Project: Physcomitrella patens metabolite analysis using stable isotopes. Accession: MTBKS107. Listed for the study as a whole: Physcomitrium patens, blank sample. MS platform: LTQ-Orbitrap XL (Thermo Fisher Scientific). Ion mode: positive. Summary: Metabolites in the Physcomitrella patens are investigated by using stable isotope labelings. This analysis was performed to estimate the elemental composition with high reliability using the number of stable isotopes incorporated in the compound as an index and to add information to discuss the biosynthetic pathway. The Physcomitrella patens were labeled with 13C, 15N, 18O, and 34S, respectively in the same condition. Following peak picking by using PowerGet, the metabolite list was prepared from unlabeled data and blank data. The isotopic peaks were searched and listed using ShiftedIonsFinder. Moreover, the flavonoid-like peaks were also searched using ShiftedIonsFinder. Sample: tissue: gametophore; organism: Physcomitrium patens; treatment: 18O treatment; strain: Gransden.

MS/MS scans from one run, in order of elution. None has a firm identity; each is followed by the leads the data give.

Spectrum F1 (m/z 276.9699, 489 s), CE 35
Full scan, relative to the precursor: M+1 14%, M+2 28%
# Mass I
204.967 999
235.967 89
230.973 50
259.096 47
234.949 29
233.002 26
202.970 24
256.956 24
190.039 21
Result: Likely inorganic or metal-containing ion.

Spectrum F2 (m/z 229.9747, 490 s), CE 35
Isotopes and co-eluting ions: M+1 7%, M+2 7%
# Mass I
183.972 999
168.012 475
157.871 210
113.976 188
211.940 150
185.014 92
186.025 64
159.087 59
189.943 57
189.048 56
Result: Likely inorganic or metal-containing ion. This scan alone may not settle the call.

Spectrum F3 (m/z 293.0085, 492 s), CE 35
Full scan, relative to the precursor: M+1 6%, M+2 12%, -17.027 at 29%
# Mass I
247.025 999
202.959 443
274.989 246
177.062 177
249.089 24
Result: Likely inorganic or metal-containing ion. This scan alone may not settle the call.

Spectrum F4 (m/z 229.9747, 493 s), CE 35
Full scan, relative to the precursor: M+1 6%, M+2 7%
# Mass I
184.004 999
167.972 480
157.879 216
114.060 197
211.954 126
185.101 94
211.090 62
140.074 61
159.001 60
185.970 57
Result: Likely inorganic or metal-containing ion. This scan alone may not settle the call.

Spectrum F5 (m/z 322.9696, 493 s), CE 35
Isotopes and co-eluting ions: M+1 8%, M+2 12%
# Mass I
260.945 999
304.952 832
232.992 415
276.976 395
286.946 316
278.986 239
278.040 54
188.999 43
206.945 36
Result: Likely inorganic or metal-containing ion.

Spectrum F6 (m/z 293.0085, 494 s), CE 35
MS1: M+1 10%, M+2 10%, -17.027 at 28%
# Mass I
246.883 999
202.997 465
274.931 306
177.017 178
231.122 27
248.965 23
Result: Likely inorganic or metal-containing ion.

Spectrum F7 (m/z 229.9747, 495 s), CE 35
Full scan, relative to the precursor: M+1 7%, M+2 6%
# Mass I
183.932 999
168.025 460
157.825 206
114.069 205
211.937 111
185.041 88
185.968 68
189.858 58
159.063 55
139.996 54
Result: Likely inorganic or metal-containing ion. This scan alone may not settle the call.

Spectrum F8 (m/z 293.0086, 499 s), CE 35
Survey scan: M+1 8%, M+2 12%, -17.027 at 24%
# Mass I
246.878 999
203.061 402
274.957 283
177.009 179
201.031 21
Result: Likely inorganic or metal-containing ion. This scan alone may not settle the call.

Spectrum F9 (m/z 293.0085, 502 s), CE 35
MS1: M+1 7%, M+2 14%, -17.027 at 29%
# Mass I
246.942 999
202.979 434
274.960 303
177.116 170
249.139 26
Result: Likely inorganic or metal-containing ion.

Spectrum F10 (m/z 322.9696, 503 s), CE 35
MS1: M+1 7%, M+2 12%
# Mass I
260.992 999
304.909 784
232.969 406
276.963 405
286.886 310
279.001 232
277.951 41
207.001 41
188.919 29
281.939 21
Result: Likely inorganic or metal-containing ion.

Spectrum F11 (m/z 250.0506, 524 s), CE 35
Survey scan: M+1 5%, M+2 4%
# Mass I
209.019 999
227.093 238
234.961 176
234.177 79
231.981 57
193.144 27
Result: Likely inorganic or metal-containing ion. This scan alone may not settle the call.

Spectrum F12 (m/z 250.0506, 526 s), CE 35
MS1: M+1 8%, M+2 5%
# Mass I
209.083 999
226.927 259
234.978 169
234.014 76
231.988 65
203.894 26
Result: Likely inorganic or metal-containing ion. This scan alone may not settle the call.

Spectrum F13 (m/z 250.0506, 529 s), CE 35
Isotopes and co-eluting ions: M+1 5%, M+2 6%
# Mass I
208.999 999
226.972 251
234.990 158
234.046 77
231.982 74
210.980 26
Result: Likely inorganic or metal-containing ion. This scan alone may not settle the call.

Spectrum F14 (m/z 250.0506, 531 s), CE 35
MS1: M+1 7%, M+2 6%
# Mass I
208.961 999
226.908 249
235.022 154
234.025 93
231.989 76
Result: Likely inorganic or metal-containing ion. This scan alone may not settle the call.

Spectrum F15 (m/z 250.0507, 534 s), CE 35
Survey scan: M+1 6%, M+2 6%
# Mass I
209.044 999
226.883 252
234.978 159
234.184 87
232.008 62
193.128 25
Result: Likely inorganic or metal-containing ion. This scan alone may not settle the call.

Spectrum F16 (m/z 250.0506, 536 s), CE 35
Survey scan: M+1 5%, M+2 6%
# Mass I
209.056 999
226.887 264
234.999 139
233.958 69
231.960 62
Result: Likely inorganic or metal-containing ion. This scan alone may not settle the call.

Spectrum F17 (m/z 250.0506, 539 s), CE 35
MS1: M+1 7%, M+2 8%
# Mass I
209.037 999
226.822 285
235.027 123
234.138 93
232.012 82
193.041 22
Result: Likely inorganic or metal-containing ion. This scan alone may not settle the call.

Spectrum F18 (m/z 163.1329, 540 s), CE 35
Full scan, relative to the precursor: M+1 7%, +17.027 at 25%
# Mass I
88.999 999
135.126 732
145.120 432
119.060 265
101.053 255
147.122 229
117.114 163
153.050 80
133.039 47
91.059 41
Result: Best ion formula, uncertain: C8H19O3+. Much of the strong signal is not assigned to this ion.

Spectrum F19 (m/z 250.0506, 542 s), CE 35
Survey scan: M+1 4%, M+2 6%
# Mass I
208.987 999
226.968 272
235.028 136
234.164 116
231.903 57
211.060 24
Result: Likely inorganic or metal-containing ion. This scan alone may not settle the call.

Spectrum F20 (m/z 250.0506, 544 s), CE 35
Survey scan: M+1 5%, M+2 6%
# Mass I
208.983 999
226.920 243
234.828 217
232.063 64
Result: Likely inorganic or metal-containing ion.

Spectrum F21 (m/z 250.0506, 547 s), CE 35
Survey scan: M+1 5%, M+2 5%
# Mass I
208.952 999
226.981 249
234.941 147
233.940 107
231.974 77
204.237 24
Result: Likely inorganic or metal-containing ion.

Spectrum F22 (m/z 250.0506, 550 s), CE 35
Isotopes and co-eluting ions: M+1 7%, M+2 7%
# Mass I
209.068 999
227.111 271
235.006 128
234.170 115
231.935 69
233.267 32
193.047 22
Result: Likely inorganic or metal-containing ion. This scan alone may not settle the call.

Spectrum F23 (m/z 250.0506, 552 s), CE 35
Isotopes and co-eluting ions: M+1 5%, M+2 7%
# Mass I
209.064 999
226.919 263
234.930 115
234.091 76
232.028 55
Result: Likely inorganic or metal-containing ion. This scan alone may not settle the call.

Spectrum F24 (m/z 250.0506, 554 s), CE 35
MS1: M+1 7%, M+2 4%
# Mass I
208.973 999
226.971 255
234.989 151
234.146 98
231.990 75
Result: Likely inorganic or metal-containing ion. This scan alone may not settle the call.

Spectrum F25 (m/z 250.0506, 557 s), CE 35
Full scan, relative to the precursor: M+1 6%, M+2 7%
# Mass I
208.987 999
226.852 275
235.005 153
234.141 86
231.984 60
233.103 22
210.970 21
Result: Likely inorganic or metal-containing ion. This scan alone may not settle the call.

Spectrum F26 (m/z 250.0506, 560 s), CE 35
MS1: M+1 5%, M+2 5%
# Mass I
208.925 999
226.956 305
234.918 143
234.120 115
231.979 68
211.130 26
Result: Likely inorganic or metal-containing ion.

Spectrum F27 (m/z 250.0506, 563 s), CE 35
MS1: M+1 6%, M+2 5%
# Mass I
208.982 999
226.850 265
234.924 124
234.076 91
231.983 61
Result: Likely inorganic or metal-containing ion.

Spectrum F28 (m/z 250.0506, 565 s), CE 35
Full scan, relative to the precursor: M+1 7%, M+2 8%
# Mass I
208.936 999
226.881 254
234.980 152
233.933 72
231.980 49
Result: Likely inorganic or metal-containing ion. This scan alone may not settle the call.

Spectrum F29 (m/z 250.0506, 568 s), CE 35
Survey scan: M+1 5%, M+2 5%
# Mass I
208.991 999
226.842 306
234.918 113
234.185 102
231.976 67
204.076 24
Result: Likely inorganic or metal-containing ion. This scan alone may not settle the call.

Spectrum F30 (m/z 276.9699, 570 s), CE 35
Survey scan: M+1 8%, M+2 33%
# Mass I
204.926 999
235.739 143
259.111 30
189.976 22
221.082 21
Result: Likely inorganic or metal-containing ion.

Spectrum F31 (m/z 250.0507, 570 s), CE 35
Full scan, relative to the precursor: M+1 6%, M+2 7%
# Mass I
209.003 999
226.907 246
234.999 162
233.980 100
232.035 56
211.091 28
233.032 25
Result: Likely inorganic or metal-containing ion. This scan alone may not settle the call.

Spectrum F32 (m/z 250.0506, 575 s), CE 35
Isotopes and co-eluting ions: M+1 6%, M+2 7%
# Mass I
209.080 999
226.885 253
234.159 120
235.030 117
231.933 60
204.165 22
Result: Likely inorganic or metal-containing ion. This scan alone may not settle the call.

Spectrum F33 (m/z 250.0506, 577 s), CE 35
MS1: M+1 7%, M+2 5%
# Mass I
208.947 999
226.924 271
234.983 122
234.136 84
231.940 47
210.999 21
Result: Likely inorganic or metal-containing ion.

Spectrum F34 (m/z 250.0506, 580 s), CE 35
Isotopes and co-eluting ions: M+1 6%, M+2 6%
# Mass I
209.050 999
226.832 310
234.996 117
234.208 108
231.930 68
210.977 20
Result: Likely inorganic or metal-containing ion. This scan alone may not settle the call.
